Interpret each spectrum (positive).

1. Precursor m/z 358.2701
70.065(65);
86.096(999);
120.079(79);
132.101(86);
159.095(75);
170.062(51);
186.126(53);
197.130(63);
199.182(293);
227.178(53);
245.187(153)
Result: C18H36N3O4+; most likely C18H35N3O4 as [M+H]+. No structure assigned. Confidence 0.97. Retention 3.7 min.
Candidates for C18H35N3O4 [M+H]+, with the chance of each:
  Leu-leu-leu, CC(C)CC(N)C(=O)NC(CC(C)C)C(=O)NC(CC(C)C)C(=O)O, p=15%
  Ile-Ile-Ile, CCC(C)C(N)C(=O)NC(C(=O)NC(C(=O)O)C(C)CC)C(C)CC, p=4%
  something else, p=81%

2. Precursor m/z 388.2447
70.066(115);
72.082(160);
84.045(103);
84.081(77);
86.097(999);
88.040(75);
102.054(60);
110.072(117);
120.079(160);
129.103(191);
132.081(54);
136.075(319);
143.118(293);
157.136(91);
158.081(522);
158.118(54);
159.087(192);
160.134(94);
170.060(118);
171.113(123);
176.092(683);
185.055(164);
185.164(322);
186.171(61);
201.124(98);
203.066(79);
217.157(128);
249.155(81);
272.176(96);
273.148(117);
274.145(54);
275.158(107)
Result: Best ion formula, uncertain: C18H34N3O6+. Confidence 0.53. Retention 3.3 min.

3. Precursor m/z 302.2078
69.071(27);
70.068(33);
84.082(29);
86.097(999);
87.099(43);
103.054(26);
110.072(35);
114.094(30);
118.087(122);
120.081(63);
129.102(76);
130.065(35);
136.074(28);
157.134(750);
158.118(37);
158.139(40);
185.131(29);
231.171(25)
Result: [M+H]+ of C14H27N3O4; a weak lead is Ala-Ile-Val, CCC(C)C(NC(=O)C(C)N)C(=O)NC(C(=O)O)C(C)C or something close to it. Confidence 0.56. Retention 3.1 min.
Candidates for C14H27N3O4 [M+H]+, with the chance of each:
  Ala-Ile-Val, CCC(C)C(NC(=O)C(C)N)C(=O)NC(C(=O)O)C(C)C, p=56%
  Ala-Leu-Val, CC(C)CC(NC(=O)C(C)N)C(=O)NC(C(=O)O)C(C)C, p=6%
  something else, p=38%

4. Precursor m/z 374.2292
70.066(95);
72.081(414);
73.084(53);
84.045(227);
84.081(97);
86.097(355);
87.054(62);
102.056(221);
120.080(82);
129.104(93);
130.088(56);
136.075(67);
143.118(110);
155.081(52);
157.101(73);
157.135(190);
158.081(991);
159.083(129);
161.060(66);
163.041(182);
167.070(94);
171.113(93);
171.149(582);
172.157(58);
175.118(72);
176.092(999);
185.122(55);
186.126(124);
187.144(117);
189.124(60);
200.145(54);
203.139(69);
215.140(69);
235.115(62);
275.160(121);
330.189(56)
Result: C17H32N3O6+; most likely C17H31N3O6 as [M+H]+. No structure assigned. This scan alone may not settle the call. Confidence 0.89. Retention 3.0 min.

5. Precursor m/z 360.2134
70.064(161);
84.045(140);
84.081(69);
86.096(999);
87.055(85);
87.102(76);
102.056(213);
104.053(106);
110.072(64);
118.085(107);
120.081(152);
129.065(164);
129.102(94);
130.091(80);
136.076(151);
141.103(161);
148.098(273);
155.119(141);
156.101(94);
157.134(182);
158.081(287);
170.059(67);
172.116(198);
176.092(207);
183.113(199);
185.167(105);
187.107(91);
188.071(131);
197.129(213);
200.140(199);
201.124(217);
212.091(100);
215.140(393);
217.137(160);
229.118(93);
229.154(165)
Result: C16H30N3O6+; most likely C16H29N3O6 as [M+H]+. No structure assigned. Confidence 0.72. Retention 3.2 min.
Candidates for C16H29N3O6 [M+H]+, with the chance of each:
  Leu-Glu-Val, CC(C)CC(N)C(=O)NC(CCC(=O)O)C(=O)NC(C(=O)O)C(C)C, p=15%
  Ile-Glu-Val, CCC(C)C(N)C(=O)NC(CCC(=O)O)C(=O)NC(C(=O)O)C(C)C, p=11%
  Glu-Leu-Val, CC(C)CC(NC(=O)C(N)CCC(=O)O)C(=O)NC(C(=O)O)C(C)C, p=10%
  Glu-Ile-Val, CCC(C)C(NC(=O)C(N)CCC(=O)O)C(=O)NC(C(=O)O)C(C)C, p=8%
  something else, p=56%

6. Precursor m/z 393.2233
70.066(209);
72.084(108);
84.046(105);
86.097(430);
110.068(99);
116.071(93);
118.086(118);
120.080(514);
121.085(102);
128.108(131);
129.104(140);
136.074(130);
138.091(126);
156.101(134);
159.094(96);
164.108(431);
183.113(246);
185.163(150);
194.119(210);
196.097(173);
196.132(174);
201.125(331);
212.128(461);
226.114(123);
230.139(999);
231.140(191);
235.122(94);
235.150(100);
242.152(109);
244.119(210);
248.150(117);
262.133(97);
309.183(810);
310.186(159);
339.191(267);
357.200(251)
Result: Best ion formula, uncertain: C17H33N2O8+. Confidence 0.53. Retention 3.0 min.

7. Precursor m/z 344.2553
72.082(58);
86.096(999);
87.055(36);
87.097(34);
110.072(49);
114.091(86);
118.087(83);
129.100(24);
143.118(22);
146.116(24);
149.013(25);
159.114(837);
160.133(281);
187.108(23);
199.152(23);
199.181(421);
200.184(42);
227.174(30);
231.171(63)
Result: C17H34N3O4+; most likely C17H33N3O4 as [M+H]+. No structure assigned. Confidence 0.86. Retention 3.6 min.

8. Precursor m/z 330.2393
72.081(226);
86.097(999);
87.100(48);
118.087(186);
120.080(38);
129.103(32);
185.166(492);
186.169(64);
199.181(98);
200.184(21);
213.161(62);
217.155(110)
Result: C16H32N3O4+; most likely C16H31N3O4 as [M+H]+. No structure assigned. Confidence 0.98. Retention 3.4 min.
Candidates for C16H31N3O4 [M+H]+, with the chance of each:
  Leu-Val-Val, CC(C)CC(N)C(=O)NC(C(=O)NC(C(=O)O)C(C)C)C(C)C, p=11%
  Ile-Val-Val, CCC(C)C(N)C(=O)NC(C(=O)NC(C(=O)O)C(C)C)C(C)C, p=5%
  Val-Ile-Val, CCC(C)C(NC(=O)C(N)C(C)C)C(=O)NC(C(=O)O)C(C)C, p=5%
  Val-Leu-Val, CC(C)CC(NC(=O)C(N)C(C)C)C(=O)NC(C(=O)O)C(C)C, p=3%
  something else, p=76%

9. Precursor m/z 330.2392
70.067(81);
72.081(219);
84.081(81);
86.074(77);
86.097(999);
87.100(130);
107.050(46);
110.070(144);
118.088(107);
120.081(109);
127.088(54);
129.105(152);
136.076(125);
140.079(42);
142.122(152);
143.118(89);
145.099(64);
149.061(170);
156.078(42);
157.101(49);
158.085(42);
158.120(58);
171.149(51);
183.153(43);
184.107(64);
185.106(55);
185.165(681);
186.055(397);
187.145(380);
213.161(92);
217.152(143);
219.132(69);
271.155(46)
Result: [M+H]+ of C16H31N3O4; a weak lead is Ile-Val-Val, CCC(C)C(N)C(=O)NC(C(=O)NC(C(=O)O)C(C)C)C(C)C or something close to it. Confidence 0.50. Retention 3.1 min.
Candidates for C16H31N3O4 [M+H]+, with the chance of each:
  Ile-Val-Val, CCC(C)C(N)C(=O)NC(C(=O)NC(C(=O)O)C(C)C)C(C)C, p=8%
  Leu-Val-Val, CC(C)CC(N)C(=O)NC(C(=O)NC(C(=O)O)C(C)C)C(C)C, p=5%
  something else, p=87%

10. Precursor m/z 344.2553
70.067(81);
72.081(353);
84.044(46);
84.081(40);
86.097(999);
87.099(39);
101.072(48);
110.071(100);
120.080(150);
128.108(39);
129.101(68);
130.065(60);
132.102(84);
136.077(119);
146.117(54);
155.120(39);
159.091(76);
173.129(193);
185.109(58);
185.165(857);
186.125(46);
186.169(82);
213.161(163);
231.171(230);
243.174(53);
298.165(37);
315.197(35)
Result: [M+H]+ of C17H33N3O4; a weak lead is Val-Leu-Ile, CCC(C)C(NC(=O)C(CC(C)C)NC(=O)C(N)C(C)C)C(=O)O or something close to it. Class: Polypeptides. Confidence 0.51. Retention 3.4 min.
Candidates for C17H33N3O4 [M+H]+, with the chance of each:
  Val-Ile-Ile, CCC(C)C(NC(=O)C(NC(=O)C(N)C(C)C)C(C)CC)C(=O)O, p=6%
  Val-Ile-Leu, CCC(C)C(NC(=O)C(N)C(C)C)C(=O)NC(CC(C)C)C(=O)O, p=4%
  Val-Leu-Ile, CCC(C)C(NC(=O)C(CC(C)C)NC(=O)C(N)C(C)C)C(=O)O, p=3%
  something else, p=87%

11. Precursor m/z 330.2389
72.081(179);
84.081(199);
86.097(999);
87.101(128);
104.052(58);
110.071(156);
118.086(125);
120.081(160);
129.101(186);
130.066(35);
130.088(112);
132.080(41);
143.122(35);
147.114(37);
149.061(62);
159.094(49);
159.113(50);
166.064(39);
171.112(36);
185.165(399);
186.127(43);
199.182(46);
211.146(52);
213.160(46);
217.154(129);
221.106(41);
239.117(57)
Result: C16H32N3O4+; most likely C16H31N3O4 as [M+H]+. No structure assigned. Confidence 0.92. Retention 3.4 min.
Candidates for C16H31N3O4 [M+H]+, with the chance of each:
  Leu-Val-Val, CC(C)CC(N)C(=O)NC(C(=O)NC(C(=O)O)C(C)C)C(C)C, p=11%
  Ile-Val-Val, CCC(C)C(N)C(=O)NC(C(=O)NC(C(=O)O)C(C)C)C(C)C, p=5%
  Val-Ile-Val, CCC(C)C(NC(=O)C(N)C(C)C)C(=O)NC(C(=O)O)C(C)C, p=5%
  Val-Leu-Val, CC(C)CC(NC(=O)C(N)C(C)C)C(=O)NC(C(=O)O)C(C)C, p=3%
  something else, p=76%

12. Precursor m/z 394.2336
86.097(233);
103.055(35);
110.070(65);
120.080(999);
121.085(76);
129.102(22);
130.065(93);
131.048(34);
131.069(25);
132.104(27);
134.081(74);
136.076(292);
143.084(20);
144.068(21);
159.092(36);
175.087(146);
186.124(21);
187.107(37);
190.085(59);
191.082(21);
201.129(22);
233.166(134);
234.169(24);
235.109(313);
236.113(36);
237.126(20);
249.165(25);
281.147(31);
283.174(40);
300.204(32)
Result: Best ion formula, uncertain: C20H32N3O5+. Confidence 0.51. Retention 3.5 min.

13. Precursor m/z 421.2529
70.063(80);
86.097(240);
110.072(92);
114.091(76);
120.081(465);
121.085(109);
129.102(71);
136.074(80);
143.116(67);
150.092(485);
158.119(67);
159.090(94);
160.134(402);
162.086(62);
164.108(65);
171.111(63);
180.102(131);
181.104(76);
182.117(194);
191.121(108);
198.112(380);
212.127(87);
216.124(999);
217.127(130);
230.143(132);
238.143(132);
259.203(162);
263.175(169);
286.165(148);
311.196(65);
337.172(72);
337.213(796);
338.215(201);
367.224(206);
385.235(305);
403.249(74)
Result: Best ion formula, uncertain: C19H37N2O8+. Confidence 0.50. Retention 3.5 min.
Candidates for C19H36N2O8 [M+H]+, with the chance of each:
  CCOC(=O)C(CC(C)C)NC(=O)C(NCC(=O)C(O)C(O)C(O)CO)C(C)C (in silico), p=11%
  something else, p=89%

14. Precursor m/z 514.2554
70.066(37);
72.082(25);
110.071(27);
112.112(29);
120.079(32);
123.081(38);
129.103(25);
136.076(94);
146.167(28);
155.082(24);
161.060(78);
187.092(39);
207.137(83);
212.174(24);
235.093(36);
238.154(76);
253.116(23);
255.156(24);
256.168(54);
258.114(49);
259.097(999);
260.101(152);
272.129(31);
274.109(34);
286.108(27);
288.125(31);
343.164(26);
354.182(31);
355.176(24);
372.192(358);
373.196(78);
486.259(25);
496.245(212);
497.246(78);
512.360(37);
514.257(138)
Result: Losses from the precursor: H2O to 496.245. Low-mass fragments fit 136.076 C8H10NO+. Retention 3.0 min.

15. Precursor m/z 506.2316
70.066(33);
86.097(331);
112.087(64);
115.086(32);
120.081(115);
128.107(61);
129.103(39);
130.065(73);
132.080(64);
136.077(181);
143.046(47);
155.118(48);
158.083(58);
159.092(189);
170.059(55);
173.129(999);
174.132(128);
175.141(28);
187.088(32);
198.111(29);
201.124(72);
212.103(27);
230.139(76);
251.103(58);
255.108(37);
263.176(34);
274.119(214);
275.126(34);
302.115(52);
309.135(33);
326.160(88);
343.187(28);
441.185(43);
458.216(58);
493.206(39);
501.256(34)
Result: Low-mass fragments fit 173.129 C8H17N2O2+, 159.092 C10H11N2+, 86.097 C5H12N+. Retention 3.4 min.

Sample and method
Source given for the study: food metagenome
Acquired on: maXis
Preparation in this study: Foods extracted in ethanol; C18 reversed-phase UHPLC on a Bruker maXis Impact, positive polarity LC-MS/MS.
Sample: dose: 10x dilution; method: C18 RP-UHPLC, positive mode, maXis Impact; extract: ethanol; material: food
Study: FOOD Project - Plate 1
Tags: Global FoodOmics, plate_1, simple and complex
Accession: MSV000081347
